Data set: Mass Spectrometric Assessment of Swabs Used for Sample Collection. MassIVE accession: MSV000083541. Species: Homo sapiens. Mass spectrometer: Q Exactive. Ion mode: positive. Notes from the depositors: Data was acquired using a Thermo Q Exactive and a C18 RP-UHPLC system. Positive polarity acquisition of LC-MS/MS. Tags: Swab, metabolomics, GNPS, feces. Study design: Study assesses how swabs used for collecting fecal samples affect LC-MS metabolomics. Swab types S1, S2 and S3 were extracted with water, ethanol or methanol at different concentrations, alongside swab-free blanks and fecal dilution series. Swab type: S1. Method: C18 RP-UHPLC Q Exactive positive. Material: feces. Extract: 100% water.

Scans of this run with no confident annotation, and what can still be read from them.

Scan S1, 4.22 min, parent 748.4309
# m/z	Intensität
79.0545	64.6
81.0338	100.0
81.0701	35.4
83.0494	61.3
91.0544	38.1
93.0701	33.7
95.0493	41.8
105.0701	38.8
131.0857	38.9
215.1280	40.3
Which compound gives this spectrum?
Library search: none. Ranked ion formulas (unconfirmed): C33H66NO17+ (score 0.17, explains 100%). Small ions: 131.0857 C10H11+, 105.0701 C8H9+, 95.0493 C6H7O+, 93.0701 C7H9+, 91.0544 C7H7+, 83.0494 C5H7O+, 81.0701 C6H9+, 81.0338 C5H5O+, 79.0545 C6H7+.

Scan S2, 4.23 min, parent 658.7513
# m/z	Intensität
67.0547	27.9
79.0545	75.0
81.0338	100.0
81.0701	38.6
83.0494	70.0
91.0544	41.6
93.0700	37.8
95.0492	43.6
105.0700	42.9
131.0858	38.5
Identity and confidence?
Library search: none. No confident formula. Small ions: 131.0858 C10H11+, 105.0700 C8H9+, 95.0492 C6H7O+, 93.0700 C7H9+, 91.0544 C7H7+, 83.0494 C5H7O+, 81.0701 C6H9+, 81.0338 C5H5O+, 79.0545 C6H7+, 67.0547 C5H7+.

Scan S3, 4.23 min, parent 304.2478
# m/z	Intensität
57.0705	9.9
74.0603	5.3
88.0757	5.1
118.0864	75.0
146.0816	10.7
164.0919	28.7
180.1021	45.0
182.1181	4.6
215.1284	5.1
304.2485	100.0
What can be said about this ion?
Ion C16H34NO4+, likely [M]+ of C16H34NO4; structure open. Class: Carboxylic acids and derivatives.
Peaks:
- 304.2485 precursor
- 164.0919 C6H14NO4+ loss of C10H20
- 146.0816 C6H12NO3+ loss of C10H22O
- 118.0864 C5H12NO2+ loss of C11H22O2
- 88.0757 C4H10NO+
- 74.0603 C3H8NO+
- 57.0705 C4H9+
Structure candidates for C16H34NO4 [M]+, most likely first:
- 0.21 CCCCCCCCCC[N+](CCO)(CCO)CC(=O)O (in silico)
- 0.79 not listed

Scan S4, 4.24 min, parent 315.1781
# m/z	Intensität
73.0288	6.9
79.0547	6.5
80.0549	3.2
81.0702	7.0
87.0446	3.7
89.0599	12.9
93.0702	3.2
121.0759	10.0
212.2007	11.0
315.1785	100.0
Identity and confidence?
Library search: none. No confident formula. Small ions: 121.0759 C7H9N2+, 93.0702 C7H9+, 89.0599 C4H9O2+, 87.0446 C4H7O2+, 81.0702 C6H9+, 79.0547 C6H7+, 73.0288 C3H5O2+.

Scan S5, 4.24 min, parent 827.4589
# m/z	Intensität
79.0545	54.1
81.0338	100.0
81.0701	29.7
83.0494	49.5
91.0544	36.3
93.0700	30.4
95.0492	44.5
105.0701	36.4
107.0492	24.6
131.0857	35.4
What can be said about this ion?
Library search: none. No confident formula. Small ions: 131.0857 C10H11+, 107.0492 C7H7O+, 105.0701 C8H9+, 95.0492 C6H7O+, 93.0700 C7H9+, 91.0544 C7H7+, 83.0494 C5H7O+, 81.0701 C6H9+, 81.0338 C5H5O+, 79.0545 C6H7+.

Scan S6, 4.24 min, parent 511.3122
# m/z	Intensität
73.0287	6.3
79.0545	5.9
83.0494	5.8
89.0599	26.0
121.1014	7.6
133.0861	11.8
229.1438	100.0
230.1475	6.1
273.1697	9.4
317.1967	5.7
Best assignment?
Best ion formula, uncertain: C24H47O11+.
Peaks:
- 317.1967 C16H29O6+ loss of C8H18O5
- 273.1697 C14H25O5+
- 229.1438 C12H21O4+
- 121.1014 C9H13+
- 89.0599 C4H9O2+
- 83.0494 C5H7O+
- 79.0545 C6H7+
- 73.0287 C3H5O2+

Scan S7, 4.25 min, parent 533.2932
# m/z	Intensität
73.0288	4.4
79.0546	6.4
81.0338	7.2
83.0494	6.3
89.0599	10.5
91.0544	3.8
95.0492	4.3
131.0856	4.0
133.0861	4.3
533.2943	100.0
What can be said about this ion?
Ion C24H46NaO11+, likely [M+Na]+ of C24H46O11; structure open. This ion alone may not settle the call.
Peaks:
- 533.2943 precursor
- 131.0856 C10H11+
- 95.0492 C6H7O+
- 91.0544 C7H7+
- 89.0599 C4H9O2+
- 83.0494 C5H7O+
- 81.0338 C5H5O+
- 79.0546 C6H7+
- 73.0288 C3H5O2+

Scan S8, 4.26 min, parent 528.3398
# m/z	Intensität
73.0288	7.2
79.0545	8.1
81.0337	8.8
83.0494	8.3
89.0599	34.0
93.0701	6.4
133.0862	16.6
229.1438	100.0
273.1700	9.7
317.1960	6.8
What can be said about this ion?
Ion C24H50NO11+, likely [M+NH4]+ of C24H46O11; structure open.
Peaks:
- 273.1700 C14H25O5+
- 229.1438 C12H21O4+
- 93.0701 C7H9+
- 89.0599 C4H9O2+
- 83.0494 C5H7O+
- 81.0337 C5H5O+
- 79.0545 C6H7+
- 73.0288 C3H5O2+
Structure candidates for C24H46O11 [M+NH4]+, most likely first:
- 0.10 O=C(O)CCCCCCCCC(=O)OCCOCCOCCOCCOCCOCCOCCO (in silico)
- 0.04 O=C(CCCCCCCCC(=O)OCCOCCOCCOCCO)OCCOCCOCCO (in silico)
- 0.86 not listed
